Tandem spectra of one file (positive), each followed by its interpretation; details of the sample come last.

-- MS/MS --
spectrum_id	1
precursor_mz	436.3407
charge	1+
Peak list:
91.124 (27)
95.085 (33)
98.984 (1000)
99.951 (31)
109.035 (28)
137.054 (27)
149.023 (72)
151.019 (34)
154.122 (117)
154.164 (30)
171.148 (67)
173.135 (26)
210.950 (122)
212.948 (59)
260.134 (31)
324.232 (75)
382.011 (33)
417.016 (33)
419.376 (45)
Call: Ion formula probably C26H46NO4+. This scan alone may not settle the call. Some main peaks are unassigned, so the spectrum may be mixed. Observed at 2340 s.

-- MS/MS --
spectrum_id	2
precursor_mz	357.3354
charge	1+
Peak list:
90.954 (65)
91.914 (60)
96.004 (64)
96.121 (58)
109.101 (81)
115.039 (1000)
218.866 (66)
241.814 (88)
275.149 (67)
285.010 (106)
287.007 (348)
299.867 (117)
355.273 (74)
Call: Ion formula probably C22H45O3+. This ion alone may not settle the call. Observed at 2348 s.

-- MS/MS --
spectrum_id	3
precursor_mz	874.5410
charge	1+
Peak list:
95.086 (68) <C7H11+>
97.005 (44) <CH6O3P+>
120.966 (128)
133.086 (67)
184.073 (385) <C5H15NO4P+>
207.998 (722)
227.199 (97)
253.274 (51)
255.231 (269) <C16H31O2+>
264.268 (431) <C18H34N+>
265.272 (352)
266.274 (115)
283.264 (219) <C18H35O2+>
286.052 (44)
311.295 (82) <C20H39O2+>
367.224 (41) <C17H36O6P+>
649.004 (48)
662.250 (43)
671.496 (144)
689.511 (1000) <C38H74O8P+>
787.487 (58)
807.944 (47)
Call: Ion formula probably C45H81NO13P+. This ion alone may not settle the call. Observed at 2351 s.

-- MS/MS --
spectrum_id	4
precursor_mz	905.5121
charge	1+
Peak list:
282.970 (193)
623.540 (68)
645.528 (1000) <C37H73O8+>
646.283 (29)
663.532 (23)
698.560 (36)
719.542 (45)
720.523 (250)
807.615 (26)
818.530 (109)
Call: Likely formula C47H79O13P ([M+Na]+, ion C47H79NaO13P+). Class: Glycerophospholipids. This scan alone may not settle the call. Observed at 2370 s.

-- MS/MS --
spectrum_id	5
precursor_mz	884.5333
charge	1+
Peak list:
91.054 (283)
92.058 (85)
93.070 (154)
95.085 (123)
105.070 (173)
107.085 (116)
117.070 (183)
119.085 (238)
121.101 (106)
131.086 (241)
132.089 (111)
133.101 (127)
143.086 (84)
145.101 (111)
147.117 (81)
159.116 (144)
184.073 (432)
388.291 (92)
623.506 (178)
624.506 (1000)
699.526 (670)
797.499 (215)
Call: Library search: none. No confident formula. Fragments with one fitting formula: 159.116 C12H15+, 147.117 C11H15+, 145.101 C11H13+, 143.086 C11H11+, 133.101 C10H13+, 131.086 C10H11+, 121.101 C9H13+, 119.085 C9H11+, 117.070 C9H9+, 107.085 C8H11+, 105.070 C8H9+, 95.085 C7H11+, 93.070 C7H9+, 91.054 C7H7+. Often a marker: 91.054 (benzyl or tropylium); isomers are possible. Observed at 2378 s.

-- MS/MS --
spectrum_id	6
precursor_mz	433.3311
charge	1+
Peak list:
91.001 (25)
98.984 (738)
112.057 (22)
112.136 (23)
149.023 (1000) <C8H5O3+>
173.067 (28)
190.074 (27)
208.073 (27)
208.953 (104)
210.949 (114)
221.903 (23)
374.067 (25)
Call: Ion formula probably C27H45O4+. Observed at 2391 s.
Ranked candidates for C27H44O4 [M+H]+: 2-O-decyl 1-O-nonyl benzene-1,2-dicarboxylate, CCCCCCCCCCOC(=O)c1ccccc1C(=O)OCCCCCCCCC, p=0.16 | not listed, p=0.84

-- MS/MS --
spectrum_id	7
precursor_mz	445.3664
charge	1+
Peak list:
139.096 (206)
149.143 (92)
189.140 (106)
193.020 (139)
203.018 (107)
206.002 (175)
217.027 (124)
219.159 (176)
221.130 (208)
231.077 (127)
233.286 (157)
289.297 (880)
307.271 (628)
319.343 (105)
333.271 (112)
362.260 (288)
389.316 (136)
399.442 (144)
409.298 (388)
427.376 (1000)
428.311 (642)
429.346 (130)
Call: Ion formula probably C29H49O3+. This scan alone may not settle the call. Some main peaks are unassigned, so the spectrum may be mixed. Observed at 2401 s.

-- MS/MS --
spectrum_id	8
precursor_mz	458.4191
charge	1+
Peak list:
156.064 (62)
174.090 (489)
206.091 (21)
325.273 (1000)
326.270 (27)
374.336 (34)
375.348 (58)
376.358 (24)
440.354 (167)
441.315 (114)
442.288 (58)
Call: Composition C27H56NO4+; not identified further. This scan alone may not settle the call. Some main peaks are unassigned, so the spectrum may be mixed. Observed at 2417 s.

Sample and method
Source: Mus musculus
Mass spectrometer: LTQ Orbitrap Velos
Study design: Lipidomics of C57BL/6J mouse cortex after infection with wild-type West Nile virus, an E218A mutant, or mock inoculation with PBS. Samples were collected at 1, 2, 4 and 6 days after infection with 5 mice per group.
Method: LC-MS/MS lipidomics, positive mode, C18 150 mm
Strain: C57BL/6J
Material: brain cortex
Extract: MPLEx chloroform/methanol, lipid phase
Treatment: West Nile virus E218A mutant
Time: 2 days
Study: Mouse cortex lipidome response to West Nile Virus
Keywords: omics, lipidomics, WNV
Repository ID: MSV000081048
